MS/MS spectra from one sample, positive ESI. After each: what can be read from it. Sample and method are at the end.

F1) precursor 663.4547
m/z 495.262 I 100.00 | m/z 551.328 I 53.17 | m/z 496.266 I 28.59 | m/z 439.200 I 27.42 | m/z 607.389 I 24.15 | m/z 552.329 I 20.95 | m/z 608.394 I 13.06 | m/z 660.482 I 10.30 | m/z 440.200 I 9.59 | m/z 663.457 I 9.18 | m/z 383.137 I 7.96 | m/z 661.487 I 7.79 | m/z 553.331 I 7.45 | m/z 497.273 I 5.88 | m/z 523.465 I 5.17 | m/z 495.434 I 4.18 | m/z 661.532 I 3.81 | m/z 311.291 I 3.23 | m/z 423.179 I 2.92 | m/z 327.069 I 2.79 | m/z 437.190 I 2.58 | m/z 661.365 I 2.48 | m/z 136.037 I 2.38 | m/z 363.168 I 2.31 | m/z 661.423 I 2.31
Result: Ion formula C42H64O4P+; adduct and structure open. This scan alone may not settle the call. Observed at 429 s.

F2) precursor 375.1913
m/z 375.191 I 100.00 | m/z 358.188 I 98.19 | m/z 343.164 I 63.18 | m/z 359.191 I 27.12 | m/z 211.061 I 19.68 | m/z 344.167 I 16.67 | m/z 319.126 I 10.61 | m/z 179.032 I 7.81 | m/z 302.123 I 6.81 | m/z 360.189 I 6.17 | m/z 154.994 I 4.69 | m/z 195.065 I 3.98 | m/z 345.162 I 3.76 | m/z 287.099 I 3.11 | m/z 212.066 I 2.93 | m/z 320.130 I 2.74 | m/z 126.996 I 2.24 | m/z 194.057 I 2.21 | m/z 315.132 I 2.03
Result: Precursor loses CH4O to 343.164. Tentative composition C20H27N2O5+. This ion alone may not settle the call. Observed at 278 s.

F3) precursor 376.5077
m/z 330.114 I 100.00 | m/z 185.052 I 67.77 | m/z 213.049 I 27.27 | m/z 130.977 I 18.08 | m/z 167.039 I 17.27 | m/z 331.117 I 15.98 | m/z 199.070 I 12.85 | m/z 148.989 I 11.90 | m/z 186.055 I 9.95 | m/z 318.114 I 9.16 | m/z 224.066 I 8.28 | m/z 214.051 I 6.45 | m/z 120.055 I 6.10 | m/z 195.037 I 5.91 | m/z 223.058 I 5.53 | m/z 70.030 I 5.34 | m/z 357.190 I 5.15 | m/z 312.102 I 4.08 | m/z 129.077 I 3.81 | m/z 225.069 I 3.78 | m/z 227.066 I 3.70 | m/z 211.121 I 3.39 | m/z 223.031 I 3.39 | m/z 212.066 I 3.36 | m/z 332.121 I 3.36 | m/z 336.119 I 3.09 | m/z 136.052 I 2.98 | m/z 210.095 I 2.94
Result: Likely inorganic or metal-containing ion. This scan alone may not settle the call. Observed at 246 s.

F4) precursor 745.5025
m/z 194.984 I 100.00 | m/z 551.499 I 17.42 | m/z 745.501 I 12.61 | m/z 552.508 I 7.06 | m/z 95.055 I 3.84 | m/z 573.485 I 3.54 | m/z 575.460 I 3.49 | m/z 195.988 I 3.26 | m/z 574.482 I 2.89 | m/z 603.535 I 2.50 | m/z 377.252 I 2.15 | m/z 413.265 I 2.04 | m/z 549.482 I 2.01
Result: Tentative composition C40H74O10P+. Observed at 408 s.

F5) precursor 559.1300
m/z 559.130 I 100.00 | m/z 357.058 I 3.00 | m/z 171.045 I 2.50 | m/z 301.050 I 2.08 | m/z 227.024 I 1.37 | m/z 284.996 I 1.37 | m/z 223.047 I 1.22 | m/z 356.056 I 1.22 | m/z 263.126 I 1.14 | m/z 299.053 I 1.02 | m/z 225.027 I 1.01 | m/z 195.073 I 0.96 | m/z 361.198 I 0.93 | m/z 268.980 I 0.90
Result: Tentative composition C26H25ClN6NaO3S+. This scan alone may not settle the call. Observed at 372 s.
Ranked candidates for C26H25ClN6O3S [M+Na]+: N#CCCN(C1CCCC1)S(=O)(=O)c1ccc(Nc2ncc3c(n2)-c2ccc(Cl)cc2NC(=O)C3)cc1, p=0.08; [C-]#[N+]CCN(C1CCCC1)S(=O)(=O)c1ccc(Nc2ncc3c(n2)-c2ccc(Cl)cc2NC(=O)C3)cc1, p=0.03; not listed, p=0.89

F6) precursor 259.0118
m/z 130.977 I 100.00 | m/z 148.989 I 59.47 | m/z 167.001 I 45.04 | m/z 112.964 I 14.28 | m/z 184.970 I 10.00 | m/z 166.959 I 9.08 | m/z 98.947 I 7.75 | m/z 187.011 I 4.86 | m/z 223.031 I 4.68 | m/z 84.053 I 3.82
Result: Likely inorganic or metal-containing ion. This scan alone may not settle the call. Observed at 265 s.

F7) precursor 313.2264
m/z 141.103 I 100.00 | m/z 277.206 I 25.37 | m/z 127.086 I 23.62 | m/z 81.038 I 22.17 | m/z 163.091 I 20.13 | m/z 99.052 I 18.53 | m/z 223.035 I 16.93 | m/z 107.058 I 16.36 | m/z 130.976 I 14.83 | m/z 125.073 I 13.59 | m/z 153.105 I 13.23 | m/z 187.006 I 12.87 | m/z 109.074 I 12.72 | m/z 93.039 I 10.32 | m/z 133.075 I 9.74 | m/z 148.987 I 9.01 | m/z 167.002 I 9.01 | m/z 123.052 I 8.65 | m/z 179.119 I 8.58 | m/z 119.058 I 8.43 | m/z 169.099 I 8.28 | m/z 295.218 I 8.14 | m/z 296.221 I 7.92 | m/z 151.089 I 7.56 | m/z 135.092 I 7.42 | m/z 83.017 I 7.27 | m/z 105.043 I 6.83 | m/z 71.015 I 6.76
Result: Precursor loses 2 H2O to 277.206. Fragments with one fitting formula: 135.092 C8H11N2+. Formula: undetermined. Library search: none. Observed at 247 s.

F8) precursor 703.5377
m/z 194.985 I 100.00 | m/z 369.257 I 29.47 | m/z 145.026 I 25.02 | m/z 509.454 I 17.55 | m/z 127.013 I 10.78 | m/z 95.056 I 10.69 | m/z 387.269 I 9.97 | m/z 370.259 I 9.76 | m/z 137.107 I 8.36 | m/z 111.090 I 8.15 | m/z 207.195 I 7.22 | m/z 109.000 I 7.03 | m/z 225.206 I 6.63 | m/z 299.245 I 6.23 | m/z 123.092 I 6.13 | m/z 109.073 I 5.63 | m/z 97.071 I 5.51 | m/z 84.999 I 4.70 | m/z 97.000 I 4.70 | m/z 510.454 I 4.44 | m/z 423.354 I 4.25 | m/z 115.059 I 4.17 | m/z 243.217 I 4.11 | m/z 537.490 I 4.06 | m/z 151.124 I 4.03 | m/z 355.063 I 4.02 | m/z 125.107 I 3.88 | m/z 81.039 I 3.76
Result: Fragments with one fitting formula: 137.107 C8H13N2+, 123.092 C7H11N2+. Formula: undetermined. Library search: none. Observed at 428 s.

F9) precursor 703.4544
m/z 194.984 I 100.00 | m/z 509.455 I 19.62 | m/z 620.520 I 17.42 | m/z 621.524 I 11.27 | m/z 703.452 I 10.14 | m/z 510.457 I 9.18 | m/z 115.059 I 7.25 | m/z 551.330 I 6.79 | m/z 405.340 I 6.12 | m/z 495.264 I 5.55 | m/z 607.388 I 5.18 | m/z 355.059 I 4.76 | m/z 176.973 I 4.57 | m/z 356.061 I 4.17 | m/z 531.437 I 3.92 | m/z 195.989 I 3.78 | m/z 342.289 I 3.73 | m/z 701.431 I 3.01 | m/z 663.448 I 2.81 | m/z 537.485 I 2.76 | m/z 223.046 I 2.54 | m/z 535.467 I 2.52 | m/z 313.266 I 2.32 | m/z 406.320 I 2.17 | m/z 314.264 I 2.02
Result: Tentative composition C35H69NaO10P+. Observed at 443 s.

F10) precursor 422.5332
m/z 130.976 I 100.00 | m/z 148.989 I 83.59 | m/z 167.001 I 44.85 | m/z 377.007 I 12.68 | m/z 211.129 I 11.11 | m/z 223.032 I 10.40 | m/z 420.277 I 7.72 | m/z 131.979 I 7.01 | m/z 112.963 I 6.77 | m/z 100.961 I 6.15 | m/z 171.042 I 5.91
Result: Likely inorganic or metal-containing ion. Observed at 292 s.

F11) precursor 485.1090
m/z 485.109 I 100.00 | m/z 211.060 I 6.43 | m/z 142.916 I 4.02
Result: Likely siloxane background ion. This scan alone may not settle the call. Observed at 349 s.

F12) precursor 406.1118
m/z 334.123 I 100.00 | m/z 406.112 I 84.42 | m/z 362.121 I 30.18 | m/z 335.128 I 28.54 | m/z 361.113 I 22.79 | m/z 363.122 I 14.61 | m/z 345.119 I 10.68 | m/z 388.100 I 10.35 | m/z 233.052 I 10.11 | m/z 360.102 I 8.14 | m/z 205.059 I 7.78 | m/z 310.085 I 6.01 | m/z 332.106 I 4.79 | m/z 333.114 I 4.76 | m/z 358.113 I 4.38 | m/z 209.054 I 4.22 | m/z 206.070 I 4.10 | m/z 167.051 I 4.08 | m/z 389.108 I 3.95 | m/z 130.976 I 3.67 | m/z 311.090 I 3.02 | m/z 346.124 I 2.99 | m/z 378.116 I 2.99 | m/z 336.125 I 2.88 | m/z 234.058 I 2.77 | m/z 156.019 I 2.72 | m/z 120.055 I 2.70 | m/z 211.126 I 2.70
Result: Precursor loses H2O to 388.100, CO2 to 362.121. Formula: undetermined. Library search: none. Observed at 253 s.

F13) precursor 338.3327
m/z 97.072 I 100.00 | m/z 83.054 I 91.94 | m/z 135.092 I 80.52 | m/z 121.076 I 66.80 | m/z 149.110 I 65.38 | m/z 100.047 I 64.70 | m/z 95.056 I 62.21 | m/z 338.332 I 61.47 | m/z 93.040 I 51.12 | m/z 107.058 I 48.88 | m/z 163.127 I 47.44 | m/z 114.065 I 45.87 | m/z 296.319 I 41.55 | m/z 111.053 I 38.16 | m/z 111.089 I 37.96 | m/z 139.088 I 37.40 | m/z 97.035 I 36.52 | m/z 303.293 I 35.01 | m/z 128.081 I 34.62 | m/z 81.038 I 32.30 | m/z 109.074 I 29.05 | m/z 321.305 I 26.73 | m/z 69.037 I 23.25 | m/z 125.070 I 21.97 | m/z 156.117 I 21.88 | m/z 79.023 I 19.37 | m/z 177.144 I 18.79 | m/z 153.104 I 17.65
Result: Precursor loses NH3 to 321.305. Fragments with one fitting formula: 128.081 C5H10N3O+, 121.076 C7H9N2+. Formula: undetermined. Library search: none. Observed at 410 s.

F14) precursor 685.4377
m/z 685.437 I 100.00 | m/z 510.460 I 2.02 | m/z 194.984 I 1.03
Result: Tentative composition C42H63NaO4P+. This ion alone may not settle the call. Observed at 439 s.

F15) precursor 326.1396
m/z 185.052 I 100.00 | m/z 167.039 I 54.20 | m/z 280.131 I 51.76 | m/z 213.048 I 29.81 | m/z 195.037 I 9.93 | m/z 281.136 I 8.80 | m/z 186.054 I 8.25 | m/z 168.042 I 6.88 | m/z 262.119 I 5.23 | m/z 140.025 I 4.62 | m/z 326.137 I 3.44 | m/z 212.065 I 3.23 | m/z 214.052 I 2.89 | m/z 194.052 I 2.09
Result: Tentative composition C19H20NO4+. Some main peaks are unassigned, so the spectrum may be mixed. Observed at 279 s.

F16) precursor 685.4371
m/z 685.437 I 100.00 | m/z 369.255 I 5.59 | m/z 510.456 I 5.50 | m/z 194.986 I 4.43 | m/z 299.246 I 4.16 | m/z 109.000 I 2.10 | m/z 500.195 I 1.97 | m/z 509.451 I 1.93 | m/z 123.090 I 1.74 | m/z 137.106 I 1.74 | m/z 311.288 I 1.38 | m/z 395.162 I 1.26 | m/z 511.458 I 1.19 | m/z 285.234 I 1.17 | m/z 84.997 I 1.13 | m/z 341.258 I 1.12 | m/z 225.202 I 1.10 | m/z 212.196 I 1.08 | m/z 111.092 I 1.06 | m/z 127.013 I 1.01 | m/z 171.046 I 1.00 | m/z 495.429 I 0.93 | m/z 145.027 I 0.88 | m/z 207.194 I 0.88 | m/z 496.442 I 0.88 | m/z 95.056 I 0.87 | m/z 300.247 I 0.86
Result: Tentative composition C37H67O7P2+. This scan alone may not settle the call. Observed at 425 s.

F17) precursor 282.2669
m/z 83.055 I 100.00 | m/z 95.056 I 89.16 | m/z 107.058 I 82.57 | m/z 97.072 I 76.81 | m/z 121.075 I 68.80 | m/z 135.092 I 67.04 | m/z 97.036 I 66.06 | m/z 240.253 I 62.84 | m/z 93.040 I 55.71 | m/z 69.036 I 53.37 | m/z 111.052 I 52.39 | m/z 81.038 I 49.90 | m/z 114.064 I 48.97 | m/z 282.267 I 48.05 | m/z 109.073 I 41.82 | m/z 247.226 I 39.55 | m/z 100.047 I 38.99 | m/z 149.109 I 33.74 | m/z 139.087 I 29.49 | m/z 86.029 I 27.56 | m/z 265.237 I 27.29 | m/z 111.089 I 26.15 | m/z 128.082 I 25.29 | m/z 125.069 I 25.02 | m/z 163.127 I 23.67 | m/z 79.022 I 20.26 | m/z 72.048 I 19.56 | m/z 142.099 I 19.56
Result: Formula: undetermined. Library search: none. Observed at 358 s.

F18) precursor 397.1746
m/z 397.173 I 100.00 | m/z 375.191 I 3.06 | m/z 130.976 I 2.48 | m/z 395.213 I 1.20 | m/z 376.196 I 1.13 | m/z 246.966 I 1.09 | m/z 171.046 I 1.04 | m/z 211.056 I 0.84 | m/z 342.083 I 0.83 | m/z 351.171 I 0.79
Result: Tentative composition C20H26N2NaO5+. This scan alone may not settle the call. Observed at 276 s.

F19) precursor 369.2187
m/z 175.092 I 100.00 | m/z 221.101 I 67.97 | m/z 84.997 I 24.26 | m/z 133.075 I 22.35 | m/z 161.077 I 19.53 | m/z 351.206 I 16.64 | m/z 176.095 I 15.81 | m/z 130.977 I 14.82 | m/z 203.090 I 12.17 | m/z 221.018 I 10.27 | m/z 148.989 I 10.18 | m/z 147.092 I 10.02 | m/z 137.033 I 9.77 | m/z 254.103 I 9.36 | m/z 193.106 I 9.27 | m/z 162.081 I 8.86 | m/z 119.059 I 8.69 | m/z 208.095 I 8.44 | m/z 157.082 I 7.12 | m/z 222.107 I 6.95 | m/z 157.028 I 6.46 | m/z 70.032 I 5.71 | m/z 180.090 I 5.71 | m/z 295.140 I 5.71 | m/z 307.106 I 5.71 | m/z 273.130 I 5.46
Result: Precursor loses H2O to 351.206. Fragments with one fitting formula: 147.092 C9H11N2+. Formula: undetermined. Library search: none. Observed at 258 s.

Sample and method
Organism or sample type: Micrococcus sp.
Acquired on: impact HD
Setting: human skin isolate
Medium: TSB
Material: culture extract of skin isolate
Extract: SPE HLB, 100% MeOH elution
Title: Human Skin Microbiome Isolates
